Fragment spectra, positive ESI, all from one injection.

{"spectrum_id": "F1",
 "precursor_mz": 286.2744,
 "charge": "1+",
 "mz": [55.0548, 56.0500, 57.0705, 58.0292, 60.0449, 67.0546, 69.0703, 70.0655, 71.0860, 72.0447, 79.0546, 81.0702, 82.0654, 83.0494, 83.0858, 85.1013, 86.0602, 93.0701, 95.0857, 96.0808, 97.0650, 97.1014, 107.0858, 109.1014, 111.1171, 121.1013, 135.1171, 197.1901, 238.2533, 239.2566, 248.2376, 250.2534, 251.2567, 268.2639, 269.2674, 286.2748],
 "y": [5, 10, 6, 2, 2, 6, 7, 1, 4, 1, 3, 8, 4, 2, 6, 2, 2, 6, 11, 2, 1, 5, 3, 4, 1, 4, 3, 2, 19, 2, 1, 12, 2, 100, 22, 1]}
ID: C17H36NO2+; most likely C17H35NO2 as [M+H]+. No structure assigned. RT = 269 s.
Peaks:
55.0548 = C4H7+
56.0500 = C3H6N+
57.0705 = C4H9+
67.0546 = C5H7+
69.0703 = C5H9+
81.0702 = C6H9+
83.0858 = C6H11+
93.0701 = C7H9+
95.0857 = C7H11+
97.1014 = C7H13+
238.2533 = C16H32N+ loss of CH4O2
250.2534 = C17H32N+ loss of 2 H2O
268.2639 = C17H34NO+ loss of H2O
286.2748 = C17H36NO2+ precursor

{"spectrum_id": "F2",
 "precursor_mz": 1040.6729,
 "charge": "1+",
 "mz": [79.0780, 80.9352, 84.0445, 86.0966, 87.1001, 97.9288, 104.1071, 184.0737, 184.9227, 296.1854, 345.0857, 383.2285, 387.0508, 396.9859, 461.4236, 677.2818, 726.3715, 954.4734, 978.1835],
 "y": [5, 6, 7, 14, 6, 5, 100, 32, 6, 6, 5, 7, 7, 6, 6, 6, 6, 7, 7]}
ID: By mass alone: 104.1071 C5H14NO+, 86.0966 C5H12N+, 84.0445 C4H6NO+. Often a marker: 104.1071 (choline); isomers are possible. RT = 295 s

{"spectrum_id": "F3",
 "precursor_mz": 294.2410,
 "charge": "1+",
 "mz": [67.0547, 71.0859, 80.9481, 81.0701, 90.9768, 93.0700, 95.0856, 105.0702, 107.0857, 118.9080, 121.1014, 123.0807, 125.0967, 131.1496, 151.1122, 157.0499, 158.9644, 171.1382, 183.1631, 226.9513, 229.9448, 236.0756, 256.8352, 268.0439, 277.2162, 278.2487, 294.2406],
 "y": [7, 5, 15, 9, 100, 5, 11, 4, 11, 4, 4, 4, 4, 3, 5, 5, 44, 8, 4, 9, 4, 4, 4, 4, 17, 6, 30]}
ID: The ion is C16H33NNaO2+. Another ion of the same compound would help confirm this. Some main peaks are unassigned, so the spectrum may be mixed. RT = 258 s

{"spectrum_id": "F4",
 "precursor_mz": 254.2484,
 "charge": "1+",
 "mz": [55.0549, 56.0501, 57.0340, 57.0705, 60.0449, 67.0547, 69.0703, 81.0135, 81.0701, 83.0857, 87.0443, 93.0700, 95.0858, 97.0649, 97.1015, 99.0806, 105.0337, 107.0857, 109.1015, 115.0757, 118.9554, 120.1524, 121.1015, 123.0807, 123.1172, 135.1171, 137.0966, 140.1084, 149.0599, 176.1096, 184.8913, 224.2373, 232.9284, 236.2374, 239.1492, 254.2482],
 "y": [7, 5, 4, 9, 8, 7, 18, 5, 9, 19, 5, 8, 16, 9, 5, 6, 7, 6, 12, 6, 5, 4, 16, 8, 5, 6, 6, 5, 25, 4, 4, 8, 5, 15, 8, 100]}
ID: C16H32NO+; most likely C16H31NO as [M+H]+. No structure assigned. RT = 258 s.
Peaks:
55.0549 = C4H7+
56.0501 = C3H6N+
57.0340 = C3H5O+
57.0705 = C4H9+
60.0449 = C2H6NO+
67.0547 = C5H7+
69.0703 = C5H9+
81.0701 = C6H9+
83.0857 = C6H11+
93.0700 = C7H9+
95.0858 = C7H11+
97.0649 = C6H9O+
97.1015 = C7H13+
99.0806 = C6H11O+
107.0857 = C8H11+
109.1015 = C8H13+
121.1015 = C9H13+
123.0807 = C8H11O+
123.1172 = C9H15+
135.1171 = C10H15+
137.0966 = C9H13O+
224.2373 = C15H30N+ loss of CH2O
236.2374 = C16H30N+ loss of H2O
254.2482 = C16H32NO+ precursor

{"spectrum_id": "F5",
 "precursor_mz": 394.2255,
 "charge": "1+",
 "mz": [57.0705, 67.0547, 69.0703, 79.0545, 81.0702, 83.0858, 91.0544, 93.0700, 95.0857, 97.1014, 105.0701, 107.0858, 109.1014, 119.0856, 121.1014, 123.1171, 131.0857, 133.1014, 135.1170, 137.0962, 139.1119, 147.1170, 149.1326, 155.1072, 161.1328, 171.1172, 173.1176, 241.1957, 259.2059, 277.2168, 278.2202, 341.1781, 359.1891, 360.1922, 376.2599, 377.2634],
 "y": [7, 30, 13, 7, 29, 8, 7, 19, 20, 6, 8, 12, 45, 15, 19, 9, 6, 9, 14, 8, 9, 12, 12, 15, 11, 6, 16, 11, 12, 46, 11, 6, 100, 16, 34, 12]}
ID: C18H36NO6S+; most likely C18H32O6S as [M+NH4]+. No structure assigned. RT = 294 s.
Peaks:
57.0705 = C4H9+
67.0547 = C5H7+
69.0703 = C5H9+
79.0545 = C6H7+
81.0702 = C6H9+
83.0858 = C6H11+
91.0544 = C7H7+
93.0700 = C7H9+
95.0857 = C7H11+
97.1014 = C7H13+
105.0701 = C8H9+
107.0858 = C8H11+
109.1014 = C8H13+
119.0856 = C9H11+
121.1014 = C9H13+
123.1171 = C9H15+
131.0857 = C10H11+
133.1014 = C10H13+
135.1170 = C10H15+
137.0962 = C9H13O+
139.1119 = C9H15O+
147.1170 = C11H15+
149.1326 = C11H17+
155.1072 = C9H15O2+
161.1328 = C12H17+
171.1172 = C13H15+
173.1176 = C9H17O3+
341.1781 = C18H29O4S+ loss of 2 H2O + NH3
359.1891 = C18H31O5S+ loss of H2O + NH3

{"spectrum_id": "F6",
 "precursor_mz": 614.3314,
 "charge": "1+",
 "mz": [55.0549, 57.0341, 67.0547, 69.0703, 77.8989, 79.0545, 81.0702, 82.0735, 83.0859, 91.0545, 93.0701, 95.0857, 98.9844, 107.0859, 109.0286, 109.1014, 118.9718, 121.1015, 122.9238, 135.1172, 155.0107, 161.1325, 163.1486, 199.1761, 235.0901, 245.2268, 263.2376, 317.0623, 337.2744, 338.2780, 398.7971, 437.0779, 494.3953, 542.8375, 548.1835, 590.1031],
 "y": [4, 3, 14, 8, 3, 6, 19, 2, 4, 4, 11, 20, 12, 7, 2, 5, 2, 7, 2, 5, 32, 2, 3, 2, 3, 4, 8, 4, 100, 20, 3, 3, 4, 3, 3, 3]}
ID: A weak lead: LPI 18:2, C27H49O12P, [M+NH4]+. RT = 289 s.
Peaks:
67.0547 = C5H7+
69.0703 = C5H9+
79.0545 = C6H7+
81.0702 = C6H9+
83.0859 = C6H11+
93.0701 = C7H9+
95.0857 = C7H11+
98.9844 = H4O4P+
107.0859 = C8H11+
109.1014 = C8H13+
121.1015 = C9H13+
135.1172 = C10H15+
155.0107 = C3H8O5P+
245.2268 = C18H29+
263.2376 = C18H31O+
337.2744 = C21H37O3+

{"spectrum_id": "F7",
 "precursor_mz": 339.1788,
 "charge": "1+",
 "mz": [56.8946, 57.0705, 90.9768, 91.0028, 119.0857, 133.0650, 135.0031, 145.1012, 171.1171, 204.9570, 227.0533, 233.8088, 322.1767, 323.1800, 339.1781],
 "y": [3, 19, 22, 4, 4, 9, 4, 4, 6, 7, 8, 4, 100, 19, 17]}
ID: Best ion formula, uncertain: C16H28NaO6+. Another ion of the same compound would help confirm this. RT = 285 s

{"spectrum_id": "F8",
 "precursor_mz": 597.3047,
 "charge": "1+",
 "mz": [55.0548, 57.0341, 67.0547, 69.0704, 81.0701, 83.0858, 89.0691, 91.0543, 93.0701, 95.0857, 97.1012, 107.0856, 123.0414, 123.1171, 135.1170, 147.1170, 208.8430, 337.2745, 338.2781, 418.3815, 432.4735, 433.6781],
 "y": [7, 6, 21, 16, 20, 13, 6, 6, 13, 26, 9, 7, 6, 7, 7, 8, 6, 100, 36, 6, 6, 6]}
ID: A weak lead: LPI 18:2, C27H49O12P, [M+H]+. RT = 283 s.
Peaks:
55.0548 = C4H7+
57.0341 = C3H5O+
67.0547 = C5H7+
69.0704 = C5H9+
81.0701 = C6H9+
83.0858 = C6H11+
91.0543 = C7H7+
93.0701 = C7H9+
95.0857 = C7H11+
97.1012 = C7H13+
107.0856 = C8H11+
123.1171 = C9H15+
135.1170 = C10H15+
147.1170 = C11H15+
337.2745 = C21H37O3+

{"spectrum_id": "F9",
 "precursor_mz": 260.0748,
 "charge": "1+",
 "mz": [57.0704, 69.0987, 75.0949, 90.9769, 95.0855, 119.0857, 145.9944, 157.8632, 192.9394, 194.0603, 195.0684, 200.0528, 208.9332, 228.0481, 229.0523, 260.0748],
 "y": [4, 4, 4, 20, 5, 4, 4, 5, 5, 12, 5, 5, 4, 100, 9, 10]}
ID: C14H14NO2S+; most likely C14H13NO2S as [M+H]+. No structure assigned. RT = 287 s.
Peaks:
119.0857 = C9H11+
194.0603 = C13H8NO+ loss of CH6OS
200.0528 = C12H10NS+ loss of C2H4O2
228.0481 = C13H10NOS+ loss of CH4O
260.0748 = C14H14NO2S+ precursor
Ranked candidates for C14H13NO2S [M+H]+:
COC(=O)c1ccccc1Nc1ccccc1S (in silico) (0.12)
something else (0.88)

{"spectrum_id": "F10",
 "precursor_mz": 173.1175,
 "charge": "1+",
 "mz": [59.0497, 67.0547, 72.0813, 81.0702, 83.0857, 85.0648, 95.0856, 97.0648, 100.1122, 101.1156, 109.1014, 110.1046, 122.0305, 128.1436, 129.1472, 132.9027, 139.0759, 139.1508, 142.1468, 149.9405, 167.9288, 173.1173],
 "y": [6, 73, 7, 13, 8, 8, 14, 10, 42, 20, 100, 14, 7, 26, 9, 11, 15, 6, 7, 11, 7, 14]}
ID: C9H17O3+; most likely C9H16O3 as [M+H]+. No structure assigned. RT = 240 s.
Peaks:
59.0497 = C3H7O+
67.0547 = C5H7+
81.0702 = C6H9+ loss of C3H8O3
83.0857 = C6H11+ loss of C3H6O3
85.0648 = C5H9O+ loss of C4H8O2
95.0856 = C7H11+ loss of C2H6O3
97.0648 = C6H9O+ loss of C3H8O2
109.1014 = C8H13+ loss of CH2O2 + H2O
139.0759 = C8H11O2+ loss of CH6O
173.1173 = C9H17O3+ precursor

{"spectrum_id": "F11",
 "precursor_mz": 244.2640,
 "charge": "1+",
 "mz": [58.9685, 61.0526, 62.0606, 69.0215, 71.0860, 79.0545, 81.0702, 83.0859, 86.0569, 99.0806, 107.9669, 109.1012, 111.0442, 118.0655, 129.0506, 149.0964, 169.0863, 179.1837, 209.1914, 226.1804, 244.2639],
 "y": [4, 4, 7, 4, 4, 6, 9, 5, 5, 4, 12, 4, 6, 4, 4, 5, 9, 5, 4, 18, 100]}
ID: By mass alone: 71.0860 C5H11+, 62.0606 C2H8NO+. RT = 252 s

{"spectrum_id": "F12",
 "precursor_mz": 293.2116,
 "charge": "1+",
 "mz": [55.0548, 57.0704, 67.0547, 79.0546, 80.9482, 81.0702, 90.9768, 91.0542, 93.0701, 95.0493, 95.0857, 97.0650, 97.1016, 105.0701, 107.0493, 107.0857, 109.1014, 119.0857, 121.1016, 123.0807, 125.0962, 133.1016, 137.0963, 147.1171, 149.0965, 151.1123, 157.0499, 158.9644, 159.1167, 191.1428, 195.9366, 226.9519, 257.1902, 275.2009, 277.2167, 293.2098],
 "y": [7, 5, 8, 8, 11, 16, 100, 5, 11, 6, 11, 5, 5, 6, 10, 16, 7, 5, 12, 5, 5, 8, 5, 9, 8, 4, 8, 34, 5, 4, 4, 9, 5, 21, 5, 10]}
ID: The ion is C18H29O3+. Some main peaks are unassigned, so the spectrum may be mixed. RT = 263 s

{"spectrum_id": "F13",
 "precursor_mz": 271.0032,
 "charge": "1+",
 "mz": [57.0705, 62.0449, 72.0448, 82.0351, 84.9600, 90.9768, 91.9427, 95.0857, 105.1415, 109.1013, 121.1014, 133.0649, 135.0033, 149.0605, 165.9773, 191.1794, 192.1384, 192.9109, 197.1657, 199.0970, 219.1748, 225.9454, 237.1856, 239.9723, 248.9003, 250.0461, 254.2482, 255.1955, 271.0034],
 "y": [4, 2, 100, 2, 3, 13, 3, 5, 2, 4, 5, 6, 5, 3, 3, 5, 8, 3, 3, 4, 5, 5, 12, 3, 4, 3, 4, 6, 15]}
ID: C10H11N2OS3+; most likely C10H10N2OS3 as [M+H]+. No structure assigned. Class: Benzothiazoles. RT = 263 s.
Peaks:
72.0448 = C3H6NO+
133.0649 = C9H9O+
271.0034 = C10H11N2OS3+ precursor
Ranked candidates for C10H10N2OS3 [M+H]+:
CN(C)C(=O)SSc1nc2ccccc2s1 (in silico) (0.20)
something else (0.80)

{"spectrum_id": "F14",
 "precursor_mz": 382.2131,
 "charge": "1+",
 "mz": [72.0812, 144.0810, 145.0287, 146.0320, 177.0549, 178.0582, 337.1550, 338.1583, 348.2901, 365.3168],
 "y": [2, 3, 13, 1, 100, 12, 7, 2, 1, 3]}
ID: C22H28N3O3+; most likely C22H24N2O3 as [M+NH4]+. No structure assigned. RT = 229 s.
Peaks:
145.0287 = C9H5O2+
177.0549 = C10H9O3+
337.1550 = C20H21N2O3+ loss of C2H7N
Ranked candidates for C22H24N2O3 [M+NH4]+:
COc1cc(C=CC(=O)NCCCCc2c[nH]c3ccccc23)ccc1O (in silico) (0.07)
CCOc1ccc(C=CC(=O)NCCc2c[nH]c3ccccc23)cc1OC (0.05)
something else (0.88)

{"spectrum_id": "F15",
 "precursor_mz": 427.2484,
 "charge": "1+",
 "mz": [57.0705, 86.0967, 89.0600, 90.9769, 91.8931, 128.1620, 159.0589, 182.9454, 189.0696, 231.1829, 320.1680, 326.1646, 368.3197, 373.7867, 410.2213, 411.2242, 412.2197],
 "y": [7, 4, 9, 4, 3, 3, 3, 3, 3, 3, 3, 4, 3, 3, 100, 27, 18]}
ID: Precursor loses NH3 to 410.2213. By mass alone: 89.0600 C4H9O2+. Tentative formulas, best first: C18H39N2O7S+ (47% of fragment height). RT = 287 s

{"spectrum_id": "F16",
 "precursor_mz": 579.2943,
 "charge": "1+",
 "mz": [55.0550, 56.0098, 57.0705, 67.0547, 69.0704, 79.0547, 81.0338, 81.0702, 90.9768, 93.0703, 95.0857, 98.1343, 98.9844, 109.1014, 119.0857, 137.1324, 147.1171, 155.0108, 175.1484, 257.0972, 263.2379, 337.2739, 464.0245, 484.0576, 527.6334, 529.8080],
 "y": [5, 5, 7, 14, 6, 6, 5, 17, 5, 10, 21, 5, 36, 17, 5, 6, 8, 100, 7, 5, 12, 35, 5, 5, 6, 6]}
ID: Best ion formula, uncertain: C27H48O11P+. Class: Glycerophospholipids. RT = 289 s.
Peaks:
55.0550 = C4H7+
57.0705 = C4H9+
67.0547 = C5H7+
69.0704 = C5H9+
79.0547 = C6H7+
81.0338 = C5H5O+
81.0702 = C6H9+
93.0703 = C7H9+
95.0857 = C7H11+
98.9844 = H4O4P+
109.1014 = C8H13+
119.0857 = C9H11+
137.1324 = C10H17+
147.1171 = C11H15+
155.0108 = C3H8O5P+
175.1484 = C13H19+
257.0972 = C19H13O+
263.2379 = C18H31O+
337.2739 = C21H37O3+

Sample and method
Sample origin: Mus musculus
Instrument: Q Exactive
Study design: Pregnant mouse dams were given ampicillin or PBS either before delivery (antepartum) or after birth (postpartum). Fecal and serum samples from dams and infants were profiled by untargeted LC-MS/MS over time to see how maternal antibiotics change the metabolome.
Method: C18 positive mode DDA Q Exactive
Material: feces
Title: Maternal Infant Mouse Antibiotics
Tags: antibiotics, milk
